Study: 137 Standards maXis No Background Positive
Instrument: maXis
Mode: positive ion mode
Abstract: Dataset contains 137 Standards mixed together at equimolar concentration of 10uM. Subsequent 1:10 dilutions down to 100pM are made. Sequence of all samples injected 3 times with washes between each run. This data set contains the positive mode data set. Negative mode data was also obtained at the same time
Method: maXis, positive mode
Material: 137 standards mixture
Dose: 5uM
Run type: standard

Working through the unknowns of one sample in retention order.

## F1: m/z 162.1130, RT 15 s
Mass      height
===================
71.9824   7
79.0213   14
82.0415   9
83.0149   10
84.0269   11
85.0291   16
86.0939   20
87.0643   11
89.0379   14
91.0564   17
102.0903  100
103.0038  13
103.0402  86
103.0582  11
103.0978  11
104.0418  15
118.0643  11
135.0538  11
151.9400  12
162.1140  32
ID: Ion formula C7H16NO3+; adduct and structure open.

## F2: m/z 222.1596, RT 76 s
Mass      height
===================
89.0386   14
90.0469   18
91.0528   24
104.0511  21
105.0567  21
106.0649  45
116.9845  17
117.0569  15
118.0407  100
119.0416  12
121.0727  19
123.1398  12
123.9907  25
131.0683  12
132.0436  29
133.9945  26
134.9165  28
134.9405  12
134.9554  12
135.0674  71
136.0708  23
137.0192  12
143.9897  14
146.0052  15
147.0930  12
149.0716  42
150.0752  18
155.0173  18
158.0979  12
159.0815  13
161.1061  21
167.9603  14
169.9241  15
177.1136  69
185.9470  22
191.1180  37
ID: Tentatively Procarbazine, CNNCc1ccc(C(=O)NC(C)C)cc1 (C12H19N3O, [M+H]+).

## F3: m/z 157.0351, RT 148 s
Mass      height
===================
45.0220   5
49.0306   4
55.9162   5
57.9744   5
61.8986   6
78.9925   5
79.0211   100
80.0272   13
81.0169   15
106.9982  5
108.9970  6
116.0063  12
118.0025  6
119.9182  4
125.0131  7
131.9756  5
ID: Ion formula C4H13O2S2+; adduct and structure open. A better scan would help confirm this. Estimated probability 0.93.
Annotated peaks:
m/z 79.0211 C2H7OS+ loss of C2H6OS
m/z 106.9982 C3H7S2+ loss of CH6O2
